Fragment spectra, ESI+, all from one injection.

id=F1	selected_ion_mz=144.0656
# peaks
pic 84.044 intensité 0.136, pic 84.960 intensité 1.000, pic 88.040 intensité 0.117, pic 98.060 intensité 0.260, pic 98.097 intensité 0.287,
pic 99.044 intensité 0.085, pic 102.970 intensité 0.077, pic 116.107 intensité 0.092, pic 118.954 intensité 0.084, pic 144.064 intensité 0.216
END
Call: Ion formula probably C6H10NO3+. The call may need more than this one scan. Much of the strong signal is not assigned to this ion. The spectrum may be mixed. RT 12.1 min. Collision energy 32.

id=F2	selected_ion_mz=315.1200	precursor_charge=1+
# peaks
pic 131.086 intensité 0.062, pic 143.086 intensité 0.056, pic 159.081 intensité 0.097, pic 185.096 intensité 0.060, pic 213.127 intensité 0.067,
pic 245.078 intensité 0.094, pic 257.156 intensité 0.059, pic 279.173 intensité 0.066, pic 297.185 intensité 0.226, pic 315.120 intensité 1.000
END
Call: Likely formula C16H20O5 ([M+Na]+, ion C16H20NaO5+). A better scan would help confirm this. Estimated probability 0.78. RT 12.1 min. Collision energy 32.
Assigned peaks: 131.086 C10H11+ (loss of C6H9NaO5); 143.086 C11H11+ (loss of C5H9NaO5); 159.081 C11H11O+ (loss of C5H9NaO4); 185.096 C13H13O+ (loss of C3H7NaO4); 213.127 C15H17O+ (loss of CH3NaO4); 245.078 C12H14NaO4+ (loss of C4H6O); 315.120 C16H20NaO5+ (precursor)

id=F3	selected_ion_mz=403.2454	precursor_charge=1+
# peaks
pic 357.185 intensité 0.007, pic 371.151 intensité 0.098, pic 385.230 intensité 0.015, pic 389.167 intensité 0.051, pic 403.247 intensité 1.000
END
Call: Ion formula probably C22H36NaO5+. A better scan would help confirm this. RT 12.1 min. Collision energy 32.

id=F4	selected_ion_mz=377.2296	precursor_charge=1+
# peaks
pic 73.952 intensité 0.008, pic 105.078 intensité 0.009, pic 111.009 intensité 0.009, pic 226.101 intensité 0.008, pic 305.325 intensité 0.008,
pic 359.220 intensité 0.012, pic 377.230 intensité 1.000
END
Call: Composition C20H34NaO5+; not identified further. A better scan would help confirm this. RT 12.2 min. Collision energy 32.

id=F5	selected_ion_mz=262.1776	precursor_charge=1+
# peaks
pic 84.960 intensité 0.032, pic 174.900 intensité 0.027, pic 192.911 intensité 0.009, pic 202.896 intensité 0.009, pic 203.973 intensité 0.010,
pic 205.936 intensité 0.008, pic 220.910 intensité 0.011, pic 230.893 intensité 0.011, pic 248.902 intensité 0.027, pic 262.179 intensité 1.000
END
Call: Reads as inorganic or metal-containing ion. Estimated probability 0.80. RT 12.2 min. Collision energy 32.

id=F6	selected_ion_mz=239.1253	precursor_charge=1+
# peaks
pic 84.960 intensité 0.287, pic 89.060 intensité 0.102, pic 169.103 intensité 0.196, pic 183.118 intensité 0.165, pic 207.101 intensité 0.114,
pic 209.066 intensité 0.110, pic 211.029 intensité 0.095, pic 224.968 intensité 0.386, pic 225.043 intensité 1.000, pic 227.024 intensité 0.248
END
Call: Reads as siloxane background ion. Estimated probability 0.95. The spectrum may be mixed. RT 12.2 min. Collision energy 32.

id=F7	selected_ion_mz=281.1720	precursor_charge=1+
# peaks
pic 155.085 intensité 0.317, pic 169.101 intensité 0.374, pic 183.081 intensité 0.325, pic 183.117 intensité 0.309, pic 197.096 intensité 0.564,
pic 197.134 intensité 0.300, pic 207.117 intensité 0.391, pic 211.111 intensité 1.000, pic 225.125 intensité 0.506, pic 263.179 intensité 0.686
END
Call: Ion formula probably C14H26NaO4+. A better scan would help confirm this. RT 12.2 min. Collision energy 32.

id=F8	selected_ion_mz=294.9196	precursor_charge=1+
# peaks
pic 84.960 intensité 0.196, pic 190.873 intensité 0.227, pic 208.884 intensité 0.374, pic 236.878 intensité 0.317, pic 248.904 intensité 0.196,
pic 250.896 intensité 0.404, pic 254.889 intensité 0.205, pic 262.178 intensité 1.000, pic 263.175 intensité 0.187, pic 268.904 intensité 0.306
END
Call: Reads as inorganic or metal-containing ion. Estimated probability 0.80. The spectrum may be mixed. RT 12.2 min. Collision energy 32.

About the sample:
Organism or sample type: Homo sapiens
MS platform: Thermo Q Exactive HF-X Orbitrap
Preparation in this study: Seminal plasma (50 µL) extracted with methanol containing tryptophan-d5, dried, reconstituted in water-methanol; reversed-phase UPLC HSS T3 C18, Q Exactive HF-X Orbitrap.
Run details: birth outcome: Not-live birth; material: seminal plasma; clinical group: normal semen quality; seminal quality: NSQ; chromatography: Reversed phase; Acquity UPLC HSS T3 C18 (100 x 2.1mm, 1.8um)
Project: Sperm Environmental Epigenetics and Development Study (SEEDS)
